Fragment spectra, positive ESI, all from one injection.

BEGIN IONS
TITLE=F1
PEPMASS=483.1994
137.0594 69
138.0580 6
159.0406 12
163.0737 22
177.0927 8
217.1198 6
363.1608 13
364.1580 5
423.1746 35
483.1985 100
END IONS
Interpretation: [M+Na]+ of C25H32O8; best candidate, uncertain: Diacetoxy-1,7-bis-(4-hydroxy-3-methoxy-phenyl)heptane, COc1cc(CCC(CC(CCc2ccc(O)c(OC)c2)OC(C)=O)OC(C)=O)ccc1O. Likely class: Diarylheptanoids. (p = 0.68). Elutes at 359 s.
Possible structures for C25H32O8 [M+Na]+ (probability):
- 0.68 Diacetoxy-1,7-bis-(4-hydroxy-3-methoxy-phenyl)heptane, COc1cc(CCC(CC(CCc2ccc(O)c(OC)c2)OC(C)=O)OC(C)=O)ccc1O
- 0.32 other
Assigned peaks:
- 483.1985 = C25H32NaO8+ precursor
- 423.1746 = C23H28NaO6+
- 217.1198 = C12H18NaO2+
- 159.0406 = C8H8NaO2+
- 137.0594 = C8H9O2+

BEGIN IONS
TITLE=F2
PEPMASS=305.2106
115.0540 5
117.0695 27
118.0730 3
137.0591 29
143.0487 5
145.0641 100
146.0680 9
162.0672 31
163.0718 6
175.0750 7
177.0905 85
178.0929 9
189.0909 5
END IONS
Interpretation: Likely 8-Gingerol, CCCCCCCC(O)CC(=O)CCc1ccc(O)c(OC)c1 (C19H30O4, [M+H-H2O]+). Likely class: Phenols. (p = 0.73). Elutes at 394 s.
Possible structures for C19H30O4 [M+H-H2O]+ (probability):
- 0.73 8-Gingerol, CCCCCCCC(O)CC(=O)CCc1ccc(O)c(OC)c1
- 0.27 other
Assigned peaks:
- 189.0909 = C12H13O2+
- 177.0905 = C11H13O2+
- 175.0750 = C11H11O2+
- 162.0672 = C10H10O2+•
- 145.0641 = C10H9O+
- 143.0487 = C10H7O+
- 137.0591 = C8H9O2+
- 117.0695 = C9H9+
- 115.0540 = C9H7+

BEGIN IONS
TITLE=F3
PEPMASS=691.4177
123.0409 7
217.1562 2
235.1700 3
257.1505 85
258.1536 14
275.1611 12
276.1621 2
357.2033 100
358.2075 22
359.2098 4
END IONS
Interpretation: Best ion formula, uncertain: C40H60NaO8+. Likely class: Prenol lipids. (p = 0.82). Elutes at 422 s.
Assigned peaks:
- 275.1611 = C15H24NaO3+
- 257.1505 = C15H22NaO2+
- 123.0409 = C5H8NaO2+

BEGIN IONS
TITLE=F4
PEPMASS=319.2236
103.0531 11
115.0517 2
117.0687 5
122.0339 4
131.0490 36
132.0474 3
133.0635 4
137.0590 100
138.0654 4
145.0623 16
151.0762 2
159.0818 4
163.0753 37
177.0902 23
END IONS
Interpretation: Likely formula C20H30O3 ([M+H]+, ion C20H31O3+). (p = 0.75). Elutes at 423 s.
Possible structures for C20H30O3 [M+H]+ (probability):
- 0.12 1-(4-hydroxy-3-methoxyphenyl)-11-methyldodec-9-en-3-one, COc1cc(CCC(=O)CCCCCC=CC(C)C)ccc1O
- 0.06 1-(4-hydroxy-3-methoxyphenyl)-11-methyldodec-8-en-3-one, COc1cc(CCC(=O)CCCCC=CCC(C)C)ccc1O
- 0.06 1-(4-hydroxy-3-methoxyphenyl)-10-methyldodec-8-en-3-one, CCC(C)C=CCCCCC(=O)CCc1ccc(O)c(OC)c1
- 0.76 other
Assigned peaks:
- 177.0902 = C11H13O2+
- 163.0753 = C10H11O2+
- 137.0590 = C8H9O2+
- 133.0635 = C9H9O+
- 131.0490 = C9H7O+
- 117.0687 = C9H9+
- 103.0531 = C8H7+

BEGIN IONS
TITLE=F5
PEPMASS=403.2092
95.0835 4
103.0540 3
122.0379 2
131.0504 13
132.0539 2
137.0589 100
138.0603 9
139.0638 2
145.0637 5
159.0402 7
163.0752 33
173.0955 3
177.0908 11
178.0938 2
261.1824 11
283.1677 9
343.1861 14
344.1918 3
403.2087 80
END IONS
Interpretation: Likely Diacetoxy-6-gingerdiol, CCCCCC(CC(CCc1ccc(O)c(OC)c1)OC(C)=O)OC(C)=O or a close isomer (C21H32O6, [M+Na]+). Likely class: Fatty Acyls. (p = 0.76). Elutes at 424 s.
Possible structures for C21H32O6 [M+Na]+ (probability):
- 0.76 Diacetoxy-6-gingerdiol, CCCCCC(CC(CCc1ccc(O)c(OC)c1)OC(C)=O)OC(C)=O
- 0.24 other
Assigned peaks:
- 403.2087 = C21H32NaO6+ precursor
- 343.1861 = C19H28NaO4+
- 261.1824 = C15H26NaO2+
- 177.0908 = C11H13O2+
- 163.0752 = C10H11O2+
- 159.0402 = C8H8NaO2+
- 145.0637 = C10H9O+
- 137.0589 = C8H9O2+

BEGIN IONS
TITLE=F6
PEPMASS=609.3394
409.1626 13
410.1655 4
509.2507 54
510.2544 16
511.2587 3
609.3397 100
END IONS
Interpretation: Best ion formula, uncertain: C34H50NaO8+. (p = 0.61). Elutes at 425 s.
Possible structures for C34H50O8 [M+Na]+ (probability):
- 0.11 CCCCCC(O)CC(=O)CCc1cc(OC)c(O)c(-c2cc(CCC(=O)CC(O)CCCCC)cc(OC)c2O)c1
- 0.03 CCCCCC(O)CC(=O)CCc1cc(OC)c(O)cc1-c1cc(O)c(OC)cc1CCC(=O)CC(O)CCCCC
- 0.86 other
Assigned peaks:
- 609.3397 = C34H50NaO8+ precursor
- 509.2507 = C28H38NaO7+
- 409.1626 = C22H26NaO6+

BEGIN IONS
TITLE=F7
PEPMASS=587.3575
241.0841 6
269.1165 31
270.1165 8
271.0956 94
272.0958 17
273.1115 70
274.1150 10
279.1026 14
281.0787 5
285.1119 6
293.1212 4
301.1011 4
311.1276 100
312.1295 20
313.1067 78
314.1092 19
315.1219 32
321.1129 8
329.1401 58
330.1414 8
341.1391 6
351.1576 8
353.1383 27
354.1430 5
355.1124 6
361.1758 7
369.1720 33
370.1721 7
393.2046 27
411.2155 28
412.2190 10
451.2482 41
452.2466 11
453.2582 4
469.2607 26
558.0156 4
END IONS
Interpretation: [M+H]+ of C34H50O8; best candidate, uncertain: CCCCCC(O)CC(=O)CCc1cc(OC)c(O)c(-c2cc(CCC(=O)CC(O)CCCCC)cc(OC)c2O)c1. (p = 0.56). Elutes at 426 s.
Possible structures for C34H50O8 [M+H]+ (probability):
- 0.56 CCCCCC(O)CC(=O)CCc1cc(OC)c(O)c(-c2cc(CCC(=O)CC(O)CCCCC)cc(OC)c2O)c1
- 0.10 CCCCCC(O)CC(=O)CCc1cc(OC)c(O)cc1-c1cc(O)c(OC)cc1CCC(=O)CC(O)CCCCC
- 0.34 other
Assigned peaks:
- 411.2155 = C25H31O5+
- 341.1391 = C20H21O5+
- 321.1129 = C20H17O4+
- 315.1219 = C18H19O5+
- 313.1067 = C18H17O5+
- 311.1276 = C19H19O4+
- 301.1011 = C24H13+
- 293.1212 = C12H21O8+
- 285.1119 = C17H17O4+
- 281.0787 = C17H13O4+
- 273.1115 = C16H17O4+
- 271.0956 = C16H15O4+
- 269.1165 = C17H17O3+
- 241.0841 = C15H13O3+

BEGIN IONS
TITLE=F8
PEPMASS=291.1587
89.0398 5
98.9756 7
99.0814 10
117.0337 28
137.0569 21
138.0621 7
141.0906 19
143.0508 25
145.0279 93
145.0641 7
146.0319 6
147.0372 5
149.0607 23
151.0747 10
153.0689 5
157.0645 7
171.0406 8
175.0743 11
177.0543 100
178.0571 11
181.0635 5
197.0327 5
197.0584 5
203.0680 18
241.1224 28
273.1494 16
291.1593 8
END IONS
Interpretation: Likely 1-Dehydro-[6]-gingerdione, CCCCCC(O)=CC(=O)C=Cc1ccc(O)c(OC)c1 (C17H22O4, [M+H]+). (p = 0.73). Elutes at 430 s.
Possible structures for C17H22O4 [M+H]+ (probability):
- 0.73 1-Dehydro-[6]-gingerdione, CCCCCC(O)=CC(=O)C=Cc1ccc(O)c(OC)c1
- 0.27 other
Assigned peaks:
- 291.1593 = C17H23O4+ precursor
- 241.1224 = C16H17O2+
- 177.0543 = C10H9O3+ feruloyl acylium
- 175.0743 = C11H11O2+
- 157.0645 = C11H9O+
- 153.0689 = C12H9+
- 151.0747 = C9H11O2+
- 145.0641 = C10H9O+
- 145.0279 = C9H5O2+
- 141.0906 = C8H13O2+
- 117.0337 = C8H5O+

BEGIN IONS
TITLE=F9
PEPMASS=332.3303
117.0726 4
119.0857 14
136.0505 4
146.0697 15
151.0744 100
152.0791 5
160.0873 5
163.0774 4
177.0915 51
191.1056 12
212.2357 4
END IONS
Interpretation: Ion formula C23H42N+; adduct and structure open. A better scan would help confirm this. Much of the strong signal is not assigned to this ion. Elutes at 448 s.

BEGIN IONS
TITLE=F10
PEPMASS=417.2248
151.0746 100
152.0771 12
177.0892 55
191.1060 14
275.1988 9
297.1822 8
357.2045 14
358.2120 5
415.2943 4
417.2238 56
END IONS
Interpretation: Likely CCCCCC(CC(CCc1ccc(OC)c(OC)c1)OC(C)=O)OC(C)=O or a close isomer (C22H34O6, [M+Na]+). Likely class: Fatty Acyls. (p = 0.73). Elutes at 449 s.
Possible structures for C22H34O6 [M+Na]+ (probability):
- 0.73 CCCCCC(CC(CCc1ccc(OC)c(OC)c1)OC(C)=O)OC(C)=O
- 0.27 other
Assigned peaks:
- 417.2238 = C22H34NaO6+ precursor
- 297.1822 = C18H26NaO2+
- 191.1060 = C12H15O2+
- 151.0746 = C9H11O2+

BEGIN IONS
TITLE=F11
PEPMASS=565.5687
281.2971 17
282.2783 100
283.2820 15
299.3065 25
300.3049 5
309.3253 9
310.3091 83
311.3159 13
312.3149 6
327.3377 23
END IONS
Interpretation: Tentatively N-[2-(hexadecanoylamino)ethyl]octadecanamide, CCCCCCCCCCCCCCCCCC(=O)NCCNC(=O)CCCCCCCCCCCCCCC or a related isomer (C36H72N2O2, [M+H]+). Likely class: Fatty Acyls. (p = 0.52). Elutes at 544 s.
Possible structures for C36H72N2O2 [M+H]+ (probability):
- 0.43 N-[2-(hexadecanoylamino)ethyl]octadecanamide, CCCCCCCCCCCCCCCCCC(=O)NCCNC(=O)CCCCCCCCCCCCCCC
- 0.57 other
Assigned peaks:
- 327.3377 = C20H43N2O+
- 310.3091 = C20H40NO+
- 309.3253 = C20H41N2+
- 299.3065 = C18H39N2O+
- 282.2783 = C18H36NO+

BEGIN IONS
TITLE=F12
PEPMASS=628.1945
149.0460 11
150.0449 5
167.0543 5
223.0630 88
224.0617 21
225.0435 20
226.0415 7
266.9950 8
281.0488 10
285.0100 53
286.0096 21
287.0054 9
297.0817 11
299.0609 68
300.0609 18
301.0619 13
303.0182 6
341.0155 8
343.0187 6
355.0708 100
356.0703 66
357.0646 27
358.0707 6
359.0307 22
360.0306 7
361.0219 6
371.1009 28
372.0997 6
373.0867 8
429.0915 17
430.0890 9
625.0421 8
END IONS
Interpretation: Likely siloxane background ion. (p = 0.95). Elutes at 571 s.

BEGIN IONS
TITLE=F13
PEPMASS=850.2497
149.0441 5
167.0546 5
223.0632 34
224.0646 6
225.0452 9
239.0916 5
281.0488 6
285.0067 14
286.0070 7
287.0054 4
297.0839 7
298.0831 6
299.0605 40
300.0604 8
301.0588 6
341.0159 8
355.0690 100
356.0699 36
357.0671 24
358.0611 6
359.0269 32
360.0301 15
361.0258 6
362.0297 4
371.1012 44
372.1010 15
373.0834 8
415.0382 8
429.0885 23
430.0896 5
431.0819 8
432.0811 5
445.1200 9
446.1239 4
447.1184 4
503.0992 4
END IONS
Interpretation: Likely siloxane background ion. (p = 0.95). Elutes at 657 s.

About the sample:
Source given for the study: food metagenome
Acquired on: maXis
Material: roots 2-pressed juice
Method: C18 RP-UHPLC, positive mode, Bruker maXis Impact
Extract: ethanol extraction
Beverage category: plant
Title: GFOP beverage
